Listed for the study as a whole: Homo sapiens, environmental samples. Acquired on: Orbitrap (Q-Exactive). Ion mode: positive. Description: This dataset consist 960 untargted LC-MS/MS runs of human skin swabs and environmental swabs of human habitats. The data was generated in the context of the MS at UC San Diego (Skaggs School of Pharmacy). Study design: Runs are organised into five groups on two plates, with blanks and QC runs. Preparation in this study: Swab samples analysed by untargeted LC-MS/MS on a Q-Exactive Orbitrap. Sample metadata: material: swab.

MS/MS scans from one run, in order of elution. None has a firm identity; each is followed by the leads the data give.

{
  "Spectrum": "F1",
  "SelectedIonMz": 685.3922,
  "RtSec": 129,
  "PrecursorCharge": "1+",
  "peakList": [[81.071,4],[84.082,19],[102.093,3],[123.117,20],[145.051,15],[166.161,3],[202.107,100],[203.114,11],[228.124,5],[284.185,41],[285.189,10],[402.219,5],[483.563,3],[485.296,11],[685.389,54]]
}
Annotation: Small ions: 145.051 C7H5N4+.

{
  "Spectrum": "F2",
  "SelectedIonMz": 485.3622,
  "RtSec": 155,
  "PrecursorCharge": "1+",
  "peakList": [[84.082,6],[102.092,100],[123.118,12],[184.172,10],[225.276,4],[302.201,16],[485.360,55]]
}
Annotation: [M+H]+ of C26H48N2O6, probably CC1(C)CC(OC(=O)CCC(=O)OC2CC(C)(C)N(CCO)C(C)(C)C2)CC(C)(C)N1CCO. Likely class: Piperidines. (p = 0.72).
Candidates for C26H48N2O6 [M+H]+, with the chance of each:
CC1(C)CC(OC(=O)CCC(=O)OC2CC(C)(C)N(CCO)C(C)(C)C2)CC(C)(C)N1CCO 0.72
CCON1C(C)(C)CC(OC(=O)CCC(=O)OC2CC(C)(C)N(OCC)C(C)(C)C2)CC1(C)C 0.04
something else 0.24
Annotated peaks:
84.082 C5H10N+ tetrahydropyridinium (piperidine type)
102.092 C5H12NO+
485.360 C26H49N2O6+ precursor

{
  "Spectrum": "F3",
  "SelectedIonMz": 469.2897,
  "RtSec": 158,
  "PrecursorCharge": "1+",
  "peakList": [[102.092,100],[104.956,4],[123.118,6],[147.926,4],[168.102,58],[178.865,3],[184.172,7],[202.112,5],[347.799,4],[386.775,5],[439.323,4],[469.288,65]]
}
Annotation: Small ions: 102.092 C5H12NO+.

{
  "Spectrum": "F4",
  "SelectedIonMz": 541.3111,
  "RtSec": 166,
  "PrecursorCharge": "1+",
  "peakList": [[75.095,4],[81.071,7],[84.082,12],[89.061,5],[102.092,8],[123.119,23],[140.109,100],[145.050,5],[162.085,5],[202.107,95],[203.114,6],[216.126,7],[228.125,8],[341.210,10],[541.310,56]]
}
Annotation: Small ions: 102.092 C5H12NO+, 84.082 C5H10N+.

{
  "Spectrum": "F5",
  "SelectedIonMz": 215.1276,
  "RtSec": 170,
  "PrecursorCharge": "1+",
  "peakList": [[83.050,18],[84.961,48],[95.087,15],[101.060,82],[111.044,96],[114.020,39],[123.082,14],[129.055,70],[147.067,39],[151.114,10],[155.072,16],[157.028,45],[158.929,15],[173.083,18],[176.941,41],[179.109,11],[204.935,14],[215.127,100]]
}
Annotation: The ion is C11H19O4+. This scan alone may not settle the call.

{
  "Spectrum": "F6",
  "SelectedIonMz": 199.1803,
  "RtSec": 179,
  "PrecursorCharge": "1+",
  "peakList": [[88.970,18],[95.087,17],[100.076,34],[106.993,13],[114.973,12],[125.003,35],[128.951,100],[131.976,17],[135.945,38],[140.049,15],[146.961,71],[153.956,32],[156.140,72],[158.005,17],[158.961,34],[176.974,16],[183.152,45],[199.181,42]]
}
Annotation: Ion formula probably C11H23N2O+. This ion alone may not settle the call. Much of the strong signal is not assigned to this ion.

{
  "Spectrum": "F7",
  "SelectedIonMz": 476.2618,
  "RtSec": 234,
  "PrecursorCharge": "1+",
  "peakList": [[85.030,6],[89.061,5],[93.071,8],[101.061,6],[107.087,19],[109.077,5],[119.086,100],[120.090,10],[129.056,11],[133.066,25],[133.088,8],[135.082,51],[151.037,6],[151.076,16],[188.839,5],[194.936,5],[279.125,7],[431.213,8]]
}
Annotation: Ion formula probably C24H39NNaO7+. This ion alone may not settle the call. (p = 0.67).
Annotated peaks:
85.030 C4H5O2+
101.061 C5H9O2+
119.086 C9H11+
129.056 C6H9O3+
151.037 C6H8NaO3+
151.076 C9H11O2+

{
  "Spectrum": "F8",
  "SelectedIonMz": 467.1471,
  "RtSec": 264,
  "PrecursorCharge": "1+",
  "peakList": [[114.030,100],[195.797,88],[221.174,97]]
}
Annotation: Ion formula probably C24H28KO7+. This ion alone may not settle the call.

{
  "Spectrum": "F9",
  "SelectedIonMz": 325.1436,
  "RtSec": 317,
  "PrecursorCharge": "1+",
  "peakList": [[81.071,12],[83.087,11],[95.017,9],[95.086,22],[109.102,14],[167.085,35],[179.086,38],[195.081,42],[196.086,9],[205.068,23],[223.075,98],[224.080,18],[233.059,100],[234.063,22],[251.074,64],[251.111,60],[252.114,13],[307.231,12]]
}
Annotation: The ion is C20H21O4+. This scan alone may not settle the call.

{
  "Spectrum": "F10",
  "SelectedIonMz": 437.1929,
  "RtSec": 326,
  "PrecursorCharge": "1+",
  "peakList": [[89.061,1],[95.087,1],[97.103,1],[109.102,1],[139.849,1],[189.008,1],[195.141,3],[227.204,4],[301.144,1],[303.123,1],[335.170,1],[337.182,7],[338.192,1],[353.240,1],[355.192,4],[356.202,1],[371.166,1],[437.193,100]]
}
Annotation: Ion formula probably C24H30NaO6+. (p = 0.73).
Annotated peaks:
95.087 C7H11+
97.103 C7H13+
109.102 C8H13+
301.144 C18H21O4+
337.182 C22H25O3+
355.192 C22H27O4+ loss of C2H3NaO2
437.193 C24H30NaO6+ precursor

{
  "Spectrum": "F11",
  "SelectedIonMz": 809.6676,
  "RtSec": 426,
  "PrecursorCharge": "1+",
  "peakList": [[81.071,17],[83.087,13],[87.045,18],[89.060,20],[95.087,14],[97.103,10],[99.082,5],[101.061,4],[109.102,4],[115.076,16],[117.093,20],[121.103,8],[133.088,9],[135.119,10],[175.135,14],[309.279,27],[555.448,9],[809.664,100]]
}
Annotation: Ion formula probably C52H89O6+. (p = 0.58).
Annotated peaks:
81.071 C6H9+
83.087 C6H11+
87.045 C4H7O2+
99.082 C6H11O+
101.061 C5H9O2+
109.102 C8H13+
115.076 C6H11O2+
121.103 C9H13+
309.279 C20H37O2+
809.664 C52H89O6+ precursor

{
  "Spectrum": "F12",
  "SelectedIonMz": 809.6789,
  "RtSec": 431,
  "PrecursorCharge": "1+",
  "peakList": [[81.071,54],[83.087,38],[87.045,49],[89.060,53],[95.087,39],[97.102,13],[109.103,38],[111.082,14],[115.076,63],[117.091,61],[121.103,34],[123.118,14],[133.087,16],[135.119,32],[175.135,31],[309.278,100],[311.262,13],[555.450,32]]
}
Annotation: Small ions: 115.076 C6H11O2+, 111.082 C7H11O+, 97.102 C7H13+, 89.060 C4H9O2+, 81.071 C6H9+.
